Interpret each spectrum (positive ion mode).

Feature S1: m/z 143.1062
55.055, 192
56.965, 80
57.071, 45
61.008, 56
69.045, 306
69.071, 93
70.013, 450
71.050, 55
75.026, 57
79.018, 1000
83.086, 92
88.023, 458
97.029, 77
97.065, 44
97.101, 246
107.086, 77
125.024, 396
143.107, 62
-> Likely formula C8H14O2 ([M+H]+, ion C8H15O2+). Much of the strong signal is not assigned to this ion. tR 9.7 min.

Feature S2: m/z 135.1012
59.050, 23
73.065, 1000 C4H9O+ (C2H6O2 lost)
89.060, 172 C4H9O2+ (C2H6O lost)
117.091, 21
-> [M+H]+ of C6H14O3, probably 2-(2-Ethoxyethoxy)ethanol, CCOCCOCCO. Class: Organooxygen compounds. Estimated probability 0.80. tR 9.7 min.
Chance of each structure for C6H14O3 [M+H]+: 2-(2-Ethoxyethoxy)ethanol, CCOCCOCCO, p=0.80 | not listed, p=0.20

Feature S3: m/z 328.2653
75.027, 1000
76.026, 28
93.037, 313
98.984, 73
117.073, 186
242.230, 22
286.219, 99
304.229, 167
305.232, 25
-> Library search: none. Tentative formulas, best first: C19H38NOS+ (68% of fragment height). tR 9.8 min.

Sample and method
Listed for the study as a whole: Bacteria, Fungi
Mass spectrometer: Q Exactive Plus
Sample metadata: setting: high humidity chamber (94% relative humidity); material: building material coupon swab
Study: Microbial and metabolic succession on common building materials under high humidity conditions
